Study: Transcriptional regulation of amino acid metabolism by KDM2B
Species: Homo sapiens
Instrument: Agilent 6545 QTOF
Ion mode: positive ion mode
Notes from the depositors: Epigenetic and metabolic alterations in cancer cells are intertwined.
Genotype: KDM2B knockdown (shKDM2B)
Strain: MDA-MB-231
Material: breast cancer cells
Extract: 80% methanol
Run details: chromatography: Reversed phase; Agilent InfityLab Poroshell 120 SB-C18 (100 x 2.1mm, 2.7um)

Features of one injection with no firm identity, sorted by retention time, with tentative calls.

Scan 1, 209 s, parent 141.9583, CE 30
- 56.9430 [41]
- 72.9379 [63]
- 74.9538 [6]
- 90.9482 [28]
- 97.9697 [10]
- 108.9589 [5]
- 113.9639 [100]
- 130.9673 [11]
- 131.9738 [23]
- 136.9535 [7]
Likely inorganic or metal-containing ion. (p = 0.80)

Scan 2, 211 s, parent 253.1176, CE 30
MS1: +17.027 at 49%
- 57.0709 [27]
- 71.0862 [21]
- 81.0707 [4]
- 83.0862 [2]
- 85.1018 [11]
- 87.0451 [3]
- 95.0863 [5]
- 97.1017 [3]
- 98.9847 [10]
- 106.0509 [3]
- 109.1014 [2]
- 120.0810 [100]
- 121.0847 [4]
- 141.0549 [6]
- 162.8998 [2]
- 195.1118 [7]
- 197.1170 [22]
Tentatively H-Phe-Ser-OH, NC(Cc1ccccc1)C(=O)NC(CO)C(=O)O or a related isomer (C12H16N2O4, [M+H]+). Class: Carboxylic acids and derivatives. (p = 0.67).
Chance of each structure for C12H16N2O4 [M+H]+: 0.67 H-Phe-Ser-OH, NC(Cc1ccccc1)C(=O)NC(CO)C(=O)O | 0.33 something else
Peaks: 57.0709 C4H9+ | 71.0862 C5H11+ | 85.1018 C6H13+ | 95.0863 C7H11+ | 120.0810 C8H10N+ | 141.0549 C7H9O3+ | 197.1170 C11H17O3+

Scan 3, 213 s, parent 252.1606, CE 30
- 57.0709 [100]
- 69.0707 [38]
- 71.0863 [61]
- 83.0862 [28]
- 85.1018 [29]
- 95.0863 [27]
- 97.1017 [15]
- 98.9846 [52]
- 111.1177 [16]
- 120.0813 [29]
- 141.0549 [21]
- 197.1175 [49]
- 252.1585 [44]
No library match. No formula scored well. Fragments with one fitting formula: 141.0549 C7H9O3+, 120.0813 C8H10N+, 111.1177 C8H15+, 97.1017 C7H13+, 95.0863 C7H11+, 85.1018 C6H13+, 83.0862 C6H11+, 71.0863 C5H11+, 69.0707 C5H9+.

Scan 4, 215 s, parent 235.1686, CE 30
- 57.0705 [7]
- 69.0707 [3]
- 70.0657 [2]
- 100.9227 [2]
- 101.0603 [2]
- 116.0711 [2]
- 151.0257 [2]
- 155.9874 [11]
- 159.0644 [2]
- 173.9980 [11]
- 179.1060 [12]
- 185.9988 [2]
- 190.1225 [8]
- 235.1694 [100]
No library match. No formula scored well. Neutral losses: C4H8 to 179.1060. Fragments with one fitting formula: 101.0603 C5H9O2+, 70.0657 C4H8N+, 69.0707 C5H9+, 57.0705 C4H9+.

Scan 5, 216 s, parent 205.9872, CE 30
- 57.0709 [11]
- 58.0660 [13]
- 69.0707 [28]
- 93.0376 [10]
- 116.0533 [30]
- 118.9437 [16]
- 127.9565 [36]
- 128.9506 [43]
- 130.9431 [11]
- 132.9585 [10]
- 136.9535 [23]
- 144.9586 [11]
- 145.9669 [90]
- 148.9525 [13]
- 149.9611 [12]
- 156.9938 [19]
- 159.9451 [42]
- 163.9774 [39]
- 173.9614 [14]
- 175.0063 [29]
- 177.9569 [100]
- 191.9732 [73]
Likely inorganic or metal-containing ion. (p = 0.80)

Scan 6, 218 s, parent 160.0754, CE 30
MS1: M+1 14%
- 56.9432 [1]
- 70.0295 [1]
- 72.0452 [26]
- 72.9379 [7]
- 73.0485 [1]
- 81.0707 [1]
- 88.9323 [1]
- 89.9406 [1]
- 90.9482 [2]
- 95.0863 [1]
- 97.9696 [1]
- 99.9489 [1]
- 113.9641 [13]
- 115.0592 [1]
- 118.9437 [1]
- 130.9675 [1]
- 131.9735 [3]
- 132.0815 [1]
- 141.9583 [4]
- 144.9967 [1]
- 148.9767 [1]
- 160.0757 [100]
Tentative composition C10H10NO+.

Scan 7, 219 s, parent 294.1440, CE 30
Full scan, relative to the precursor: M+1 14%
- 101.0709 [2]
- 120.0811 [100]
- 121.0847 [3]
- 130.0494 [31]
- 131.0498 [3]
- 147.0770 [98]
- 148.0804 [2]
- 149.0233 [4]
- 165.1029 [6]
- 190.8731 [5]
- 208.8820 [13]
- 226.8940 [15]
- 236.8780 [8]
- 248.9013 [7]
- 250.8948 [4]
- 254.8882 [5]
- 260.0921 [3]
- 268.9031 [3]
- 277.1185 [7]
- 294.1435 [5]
Likely Phe-Gln, NC(=O)CCC(NC(=O)C(N)Cc1ccccc1)C(=O)O or a close isomer (C14H19N3O4, [M+H]+). Class: Carboxylic acids and derivatives. (p = 0.76).
Chance of each structure for C14H19N3O4 [M+H]+: 0.76 Phe-Gln, NC(=O)CCC(NC(=O)C(N)Cc1ccccc1)C(=O)O | 0.24 something else
Peaks: 120.0811 C8H10N+ | 130.0494 C5H8NO3+ | 147.0770 C5H11N2O3+ | 165.1029 C9H13N2O+ | 277.1185 C14H17N2O4+ | 294.1435 C14H20N3O4+ precursor

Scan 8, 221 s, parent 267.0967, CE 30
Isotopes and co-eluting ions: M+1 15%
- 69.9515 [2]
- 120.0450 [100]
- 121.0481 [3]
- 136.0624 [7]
[M+H]+ of C12H14N2O5, probably Aminobenzoyl-glutamate, Nc1ccc(C(=O)NC(CCC(=O)O)C(=O)O)cc1. Class: Carboxylic acids and derivatives. (p = 0.80).
Chance of each structure for C12H14N2O5 [M+H]+: 0.80 Aminobenzoyl-glutamate, Nc1ccc(C(=O)NC(CCC(=O)O)C(=O)O)cc1 | 0.20 something else
Peaks: 120.0450 C7H6NO+ from *C(=O)c1ccc(N)cc1
